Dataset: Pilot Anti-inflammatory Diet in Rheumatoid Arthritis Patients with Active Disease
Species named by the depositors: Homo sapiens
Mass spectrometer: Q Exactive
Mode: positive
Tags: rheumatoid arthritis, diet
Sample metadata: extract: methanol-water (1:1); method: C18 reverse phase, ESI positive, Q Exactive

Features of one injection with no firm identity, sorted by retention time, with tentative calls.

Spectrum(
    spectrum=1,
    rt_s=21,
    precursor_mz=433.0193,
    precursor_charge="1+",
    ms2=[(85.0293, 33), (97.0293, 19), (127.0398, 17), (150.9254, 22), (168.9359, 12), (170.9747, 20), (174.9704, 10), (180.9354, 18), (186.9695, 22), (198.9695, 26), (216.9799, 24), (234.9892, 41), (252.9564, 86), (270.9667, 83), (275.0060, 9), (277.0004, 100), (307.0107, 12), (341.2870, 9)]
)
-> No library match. No formula scored well. Losses from the precursor: C6H10O5 to 270.9667, C6H12O6 to 252.9564. Low-mass fragments fit 127.0398 C6H7O3+.

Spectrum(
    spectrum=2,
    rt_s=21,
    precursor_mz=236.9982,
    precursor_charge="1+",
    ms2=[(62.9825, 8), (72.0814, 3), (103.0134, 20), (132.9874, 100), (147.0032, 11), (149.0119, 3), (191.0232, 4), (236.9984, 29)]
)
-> Likely inorganic or metal-containing ion.

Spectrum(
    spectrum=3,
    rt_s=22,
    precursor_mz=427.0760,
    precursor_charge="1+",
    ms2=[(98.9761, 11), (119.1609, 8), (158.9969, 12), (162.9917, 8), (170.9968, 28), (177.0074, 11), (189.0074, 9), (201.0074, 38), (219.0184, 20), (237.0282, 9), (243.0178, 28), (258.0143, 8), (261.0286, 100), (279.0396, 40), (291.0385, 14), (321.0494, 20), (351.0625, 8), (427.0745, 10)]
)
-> Likely metal adduct ion.

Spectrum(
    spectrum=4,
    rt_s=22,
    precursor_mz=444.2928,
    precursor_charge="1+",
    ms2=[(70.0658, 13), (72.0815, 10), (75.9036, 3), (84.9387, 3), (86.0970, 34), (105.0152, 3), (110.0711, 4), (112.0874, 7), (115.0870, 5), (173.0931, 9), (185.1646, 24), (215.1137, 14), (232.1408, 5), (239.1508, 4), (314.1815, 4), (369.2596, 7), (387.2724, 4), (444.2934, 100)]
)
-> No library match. No formula scored well. Low-mass fragments fit 173.0931 C7H13N2O3+, 115.0870 C5H11N2O+, 112.0874 C5H10N3+, 110.0711 C5H8N3+, 86.0970 C5H12N+, 72.0815 C4H10N+, 70.0658 C4H8N+. Often a marker: 86.0970 (leucine or isoleucine immonium), 70.0658 (proline immonium); isomers are possible.

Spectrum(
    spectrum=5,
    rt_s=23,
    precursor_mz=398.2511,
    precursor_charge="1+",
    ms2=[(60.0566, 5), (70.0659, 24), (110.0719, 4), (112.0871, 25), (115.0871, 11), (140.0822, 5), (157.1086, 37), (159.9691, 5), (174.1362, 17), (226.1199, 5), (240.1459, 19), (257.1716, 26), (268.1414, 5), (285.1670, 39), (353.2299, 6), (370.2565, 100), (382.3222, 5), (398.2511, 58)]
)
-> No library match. No formula scored well. Losses from the precursor: CO to 370.2565. Low-mass fragments fit 157.1086 C6H13N4O+, 115.0871 C5H11N2O+, 112.0871 C5H10N3+.

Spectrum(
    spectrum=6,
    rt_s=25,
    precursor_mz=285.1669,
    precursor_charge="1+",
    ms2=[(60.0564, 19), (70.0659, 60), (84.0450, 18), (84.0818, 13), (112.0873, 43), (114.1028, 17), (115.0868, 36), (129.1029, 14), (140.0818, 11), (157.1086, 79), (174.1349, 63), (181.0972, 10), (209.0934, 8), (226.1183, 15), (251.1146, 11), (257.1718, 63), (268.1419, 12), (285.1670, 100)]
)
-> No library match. Tentative formulas, best first: C11H21N6O3+ 0.51. If right, neutral C11H20N6O3, [M+H]+. If C11H21N6O3+: main product ions: 268.1419 C11H18N5O3+, 257.1718 C10H21N6O2+, 181.0972 C9H13N2O2+, 174.1349 C6H16N5O+, 157.1086 C6H13N4O+, 140.0818 C6H10N3O+, 129.1029 C6H13N2O+, 115.0868 C5H11N2O+, 114.1028 C5H12N3+, 112.0873 C5H10N3+, 84.0818 C5H10N+, 84.0450 C4H6NO+, 70.0659 C4H8N+. Losses from the precursor: CO to 257.1718.

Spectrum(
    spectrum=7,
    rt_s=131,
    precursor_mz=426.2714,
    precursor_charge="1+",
    ms2=[(84.0450, 10, "C4H6NO+"), (86.0970, 100, "C5H12N+"), (101.0715, 21, "C4H9N2O+"), (117.9834, 4), (185.1275, 4), (199.1807, 54, "C11H23N2O+"), (200.1033, 9, "C8H14N3O3+"), (227.1752, 35, "C12H23N2O2+"), (298.2134, 6, "C15H28N3O3+")]
)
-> Tentative composition C20H36N5O5+.

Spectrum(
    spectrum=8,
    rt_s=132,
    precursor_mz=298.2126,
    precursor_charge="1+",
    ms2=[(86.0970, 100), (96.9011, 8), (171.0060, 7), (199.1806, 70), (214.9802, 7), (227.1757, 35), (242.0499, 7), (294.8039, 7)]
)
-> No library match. Tentative formulas, best first: C15H28N3O3+ 0.71. If right, neutral C15H27N3O3, [M+H]+. If C15H28N3O3+: peaks explained: 227.1757 C12H23N2O2+, 199.1806 C11H23N2O+, 86.0970 C5H12N+.

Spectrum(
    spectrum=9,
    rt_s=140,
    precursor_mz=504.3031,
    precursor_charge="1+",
    ms2=[(69.9326, 4), (74.0609, 6, "C3H8NO+"), (82.9119, 4), (86.0969, 35, "C5H12N+"), (101.0715, 11, "C4H9N2O+"), (157.1335, 32, "C8H17N2O+"), (185.1289, 23, "C9H17N2O2+"), (187.1441, 100, "C9H19N2O2+"), (215.1393, 64, "C10H19N2O3+"), (219.1335, 5), (272.1603, 8, "C12H22N3O4+"), (286.1759, 48, "C13H24N3O4+"), (314.1679, 4), (371.2621, 4), (399.2593, 7)]
)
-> Tentative composition C22H42N5O8+. This ion alone may not settle the call.

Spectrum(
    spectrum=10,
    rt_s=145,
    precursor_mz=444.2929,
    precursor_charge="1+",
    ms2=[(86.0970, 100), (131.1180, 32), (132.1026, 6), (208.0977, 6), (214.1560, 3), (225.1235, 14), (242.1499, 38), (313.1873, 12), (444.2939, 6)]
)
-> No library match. No formula scored well. Low-mass fragments fit 132.1026 C6H14NO2+, 131.1180 C6H15N2O+, 86.0970 C5H12N+. Often a marker: 86.0970 (leucine or isoleucine immonium); isomers are possible.

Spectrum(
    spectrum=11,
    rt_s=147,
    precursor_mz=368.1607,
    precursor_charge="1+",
    ms2=[(91.0550, 3), (119.0495, 4), (136.0758, 100, "C8H10NO+"), (146.0600, 6, "C9H8NO+"), (188.0708, 41, "C11H10NO2+"), (205.0975, 23, "C11H13N2O2+"), (368.1595, 8, "C20H22N3O4+ precursor")]
)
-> [M+H]+ of C20H21N3O4; probably YW dipeptide, NC(Cc1ccc(O)cc1)C(=O)NC(Cc1c[nH]c2ccccc12)C(=O)O or a near isomer. Likely class: Carboxylic acids and derivatives.
Possible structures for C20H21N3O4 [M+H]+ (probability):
- YW dipeptide, NC(Cc1ccc(O)cc1)C(=O)NC(Cc1c[nH]c2ccccc12)C(=O)O: 0.75
- something else: 0.25

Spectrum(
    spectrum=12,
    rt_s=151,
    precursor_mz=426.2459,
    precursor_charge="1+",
    ms2=[(70.0658, 54, "C4H8N+"), (112.0872, 5, "C5H10N3+"), (113.0710, 4, "C5H9N2O+"), (115.0866, 6, "C5H11N2O+"), (140.0817, 9, "C6H10N3O+"), (173.0924, 7, "C7H13N2O3+"), (192.1135, 4, "C10H14N3O+"), (195.1128, 4, "C10H15N2O2+"), (212.1392, 5, "C10H18N3O2+"), (215.1141, 14, "C8H15N4O3+"), (232.1393, 11), (237.1346, 5, "C11H17N4O2+"), (309.1932, 4, "C15H25N4O3+"), (312.1678, 17, "C13H22N5O4+"), (329.1924, 4), (351.2137, 7, "C16H27N6O3+ (C2H5NO2 lost)"), (409.2192, 8, "C18H29N6O5+ (NH3 lost)"), (426.2455, 100, "C18H32N7O5+ precursor")]
)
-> Tentative composition C18H32N7O5+. Likely class: Polypeptides.

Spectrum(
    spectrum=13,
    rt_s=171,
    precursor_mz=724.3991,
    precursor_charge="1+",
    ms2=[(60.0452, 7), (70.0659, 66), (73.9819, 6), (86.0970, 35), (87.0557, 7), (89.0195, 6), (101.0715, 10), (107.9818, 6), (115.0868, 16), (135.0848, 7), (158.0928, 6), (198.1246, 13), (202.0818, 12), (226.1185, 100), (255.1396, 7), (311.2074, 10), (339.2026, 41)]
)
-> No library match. No formula scored well. Low-mass fragments fit 158.0928 C6H12N3O2+, 115.0868 C5H11N2O+, 101.0715 C4H9N2O+, 87.0557 C3H7N2O+, 86.0970 C5H12N+. Often a marker: 86.0970 (leucine or isoleucine immonium); isomers are possible.

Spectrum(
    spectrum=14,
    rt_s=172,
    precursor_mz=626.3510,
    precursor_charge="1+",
    ms2=[(84.0450, 8, "C4H6NO+"), (86.0970, 100, "C5H12N+"), (89.0714, 7, "C3H9N2O+"), (90.0556, 5, "C3H8NO2+"), (101.0711, 13, "C4H9N2O+"), (157.1342, 6, "C8H17N2O+"), (183.0768, 7, "C8H11N2O3+"), (200.1031, 44, "C8H14N3O3+"), (201.0871, 21, "C8H13N2O4+"), (218.1152, 13, "C9H12N7+"), (272.1246, 6, "C11H18N3O5+"), (289.1503, 6), (310.2153, 6), (313.1871, 6), (338.2078, 34, "C17H28N3O4+"), (409.2434, 11, "C19H37O9+"), (595.6472, 3), (622.1440, 4)]
)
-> Tentative composition C28H48N7O9+.

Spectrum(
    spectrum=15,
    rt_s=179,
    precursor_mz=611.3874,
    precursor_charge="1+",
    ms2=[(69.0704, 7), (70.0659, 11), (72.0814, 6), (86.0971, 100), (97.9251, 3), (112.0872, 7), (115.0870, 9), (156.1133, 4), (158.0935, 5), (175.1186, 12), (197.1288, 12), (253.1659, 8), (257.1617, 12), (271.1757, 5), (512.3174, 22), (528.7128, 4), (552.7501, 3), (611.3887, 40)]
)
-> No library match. No formula scored well. Low-mass fragments fit 115.0870 C5H11N2O+, 112.0872 C5H10N3+, 86.0971 C5H12N+, 72.0814 C4H10N+, 70.0659 C4H8N+, 69.0704 C5H9+. Often a marker: 86.0971 (leucine or isoleucine immonium); isomers are possible.
